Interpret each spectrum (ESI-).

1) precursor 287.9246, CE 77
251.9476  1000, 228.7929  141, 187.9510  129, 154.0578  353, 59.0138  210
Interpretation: Mass differences fit HCl to 251.9476. tR 6.3 min.

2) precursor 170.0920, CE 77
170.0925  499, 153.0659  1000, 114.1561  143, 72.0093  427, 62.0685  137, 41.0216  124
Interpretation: Mass differences fit NH3 to 153.0659. tR 6.3 min.

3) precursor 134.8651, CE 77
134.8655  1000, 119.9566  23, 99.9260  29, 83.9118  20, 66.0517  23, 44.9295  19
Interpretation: Reads as inorganic or metal-containing ion. tR 6.2 min.

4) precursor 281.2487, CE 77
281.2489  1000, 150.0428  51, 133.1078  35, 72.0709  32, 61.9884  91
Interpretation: The ion is C18H33O2-. tR 6.2 min.

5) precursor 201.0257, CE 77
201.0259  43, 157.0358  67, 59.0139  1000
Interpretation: Ranked ion formulas (unconfirmed): C5H13O4S2- 0.15. tR 6.1 min.

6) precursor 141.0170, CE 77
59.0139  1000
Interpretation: Best ion formula, uncertain: C4H6NaO4-. This ion alone may not settle the call. tR 6.1 min.

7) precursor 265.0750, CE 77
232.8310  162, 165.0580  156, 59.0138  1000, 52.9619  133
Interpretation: Best ion formula, uncertain: C10H17O6S-. This scan alone may not settle the call. tR 6.3 min.

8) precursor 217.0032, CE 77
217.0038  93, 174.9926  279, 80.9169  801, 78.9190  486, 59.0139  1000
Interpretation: No confident match or formula. The spectrum may be mixed. tR 6.2 min.

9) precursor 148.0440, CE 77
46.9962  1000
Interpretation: [M-H]- of C5H11NO2S; best candidate, uncertain: Methionine, CSCCC(N)C(=O)O. tR 6.2 min.
Candidates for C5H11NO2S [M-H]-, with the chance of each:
- Methionine, CSCCC(N)C(=O)O (0.66)
- none of these (0.34)

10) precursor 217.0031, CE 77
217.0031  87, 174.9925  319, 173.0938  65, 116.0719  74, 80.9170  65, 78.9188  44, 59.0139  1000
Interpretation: Mass differences fit C2H2O to 174.9925. tR 6.3 min.

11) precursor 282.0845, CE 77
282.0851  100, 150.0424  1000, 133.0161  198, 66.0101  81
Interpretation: Mass differences fit C5H8O4 to 150.0424. [M-H]- of C10H13N5O5, probably Guanosine, Nc1nc2c(ncn2C2OC(CO)C(O)C2O)c(=O)[nH]1. tR 6.1 min.
Candidates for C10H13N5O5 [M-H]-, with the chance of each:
- Guanosine, Nc1nc2c(ncn2C2OC(CO)C(O)C2O)c(=O)[nH]1 (0.83)
- none of these (0.17)

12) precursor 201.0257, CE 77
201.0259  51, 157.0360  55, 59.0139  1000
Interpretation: Ranked ion formulas (unconfirmed): C5H13O4S2- 0.16. tR 6.3 min.

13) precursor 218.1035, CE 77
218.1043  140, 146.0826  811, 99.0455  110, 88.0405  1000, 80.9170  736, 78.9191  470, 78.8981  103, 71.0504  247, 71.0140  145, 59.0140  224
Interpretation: [M-H]- of C9H17NO5, probably pantothenic acid, CC(C)(CO)C(O)C(=O)NCCC(=O)O. Likely class: Organooxygen compounds. tR 6.2 min.
Candidates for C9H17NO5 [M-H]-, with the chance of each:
- pantothenic acid, CC(C)(CO)C(O)C(=O)NCCC(=O)O (0.75)
- CC(C)(CO)C(O)C(=O)OCCC(N)=O (0.06)
- none of these (0.19)

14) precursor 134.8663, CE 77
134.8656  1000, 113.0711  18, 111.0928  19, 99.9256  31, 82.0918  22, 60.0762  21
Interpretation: Reads as inorganic or metal-containing ion. This scan alone may not settle the call. The spectrum may be mixed. tR 6.3 min.

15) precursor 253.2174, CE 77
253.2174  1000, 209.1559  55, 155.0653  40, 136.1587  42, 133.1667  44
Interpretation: C16H29O2-; most likely C16H30O2 as [M-H]-. No structure assigned. tR 6.2 min.

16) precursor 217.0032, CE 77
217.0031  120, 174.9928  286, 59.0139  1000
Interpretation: Mass differences fit C2H2O to 174.9928. Ranked ion formulas (unconfirmed): C4H11O6P2- 0.22; C5H5N4O4S- 0.10. tR 6.3 min.

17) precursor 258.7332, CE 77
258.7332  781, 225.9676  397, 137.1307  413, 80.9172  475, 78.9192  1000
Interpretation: Reads as inorganic or metal-containing ion. tR 6.2 min.

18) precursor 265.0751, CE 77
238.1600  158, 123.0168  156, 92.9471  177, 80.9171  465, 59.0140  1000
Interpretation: Best ion formula, uncertain: C10H17O6S-. This scan alone may not settle the call. tR 6.2 min.

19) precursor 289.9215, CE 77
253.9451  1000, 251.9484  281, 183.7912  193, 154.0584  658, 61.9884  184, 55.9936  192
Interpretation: Reads as inorganic or metal-containing ion. This scan alone may not settle the call. tR 6.2 min.

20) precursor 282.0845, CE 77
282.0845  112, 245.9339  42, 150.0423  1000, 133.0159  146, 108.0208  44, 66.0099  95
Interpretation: Mass differences fit C5H8O4 to 150.0423. [M-H]- of C10H13N5O5, probably Guanosine, Nc1nc2c(ncn2C2OC(CO)C(O)C2O)c(=O)[nH]1. Likely class: Purine nucleosides. tR 6.3 min.
Candidates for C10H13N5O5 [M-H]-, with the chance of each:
- Guanosine, Nc1nc2c(ncn2C2OC(CO)C(O)C2O)c(=O)[nH]1 (0.83)
- none of these (0.17)

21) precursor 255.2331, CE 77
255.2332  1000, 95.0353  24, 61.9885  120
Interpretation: The ion is C16H31O2-. This scan alone may not settle the call. tR 6.3 min.

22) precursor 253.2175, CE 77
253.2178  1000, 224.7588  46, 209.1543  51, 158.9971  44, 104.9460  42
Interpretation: C16H29O2-; most likely C16H30O2 as [M-H]-. No structure assigned. tR 6.2 min.

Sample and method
Source: Escherichia coli
Acquired on: Thermo Orbitrap Exploris 240
Sample metadata: strain: clinical isolate; material: bacterial cell pellet; dose: 4x MIC; time: 0 h
Data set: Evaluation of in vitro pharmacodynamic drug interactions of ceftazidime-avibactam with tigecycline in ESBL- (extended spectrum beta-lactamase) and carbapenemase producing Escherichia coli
